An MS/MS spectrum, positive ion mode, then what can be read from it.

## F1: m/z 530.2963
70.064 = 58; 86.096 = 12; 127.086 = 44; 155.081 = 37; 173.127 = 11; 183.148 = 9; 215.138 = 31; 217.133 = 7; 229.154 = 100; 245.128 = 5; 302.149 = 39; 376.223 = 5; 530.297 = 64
Tentatively CCC(C)C(NC(=O)C1CCCN1C(=O)C(Cc1ccccc1)NC(=O)C1CCCN1C(=O)CN)C(=O)O or a related isomer (C27H39N5O6, [M+H]+). Class: Polypeptides. Estimated probability 0.52. Retention 292 s.
Peaks:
  530.297 = C27H40N5O6+ (precursor)
  302.149 = C16H20N3O3+
  245.128 = C14H17N2O2+
  229.154 = C11H21N2O3+
  217.133 = C13H17N2O+
  215.138 = C10H19N2O3+
  183.148 = C10H19N2O+
  173.127 = C8H17N2O2+
  155.081 = C7H11N2O2+
  127.086 = C6H11N2O+
  86.096 = C5H12N+
  70.064 = C4H8N+
Ranked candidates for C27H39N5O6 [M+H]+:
  CCC(C)C(NC(=O)C1CCCN1C(=O)C(Cc1ccccc1)NC(=O)C1CCCN1C(=O)CN)C(=O)O: 0.24
  CC(C)CC(NC(=O)C1CCCN1C(=O)C(Cc1ccccc1)NC(=O)C1CCCN1C(=O)CN)C(=O)O: 0.10
  not listed: 0.66

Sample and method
Source: Burkholderia cenocepacia
Acquired on: impact II
Preparation in this study: Culture extracts by ethyl acetate or SPE, LC-MS/MS on a Bruker impact II QTOF, centroided mzXML, feature-based molecular networking with MZmine 2.
Time: 48 h
Strain: C5424
Extract: solid-phase extraction
Treatment: untreated control
Medium: LB
Project: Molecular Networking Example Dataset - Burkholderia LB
Keywords: Burkholderia, ornibactin
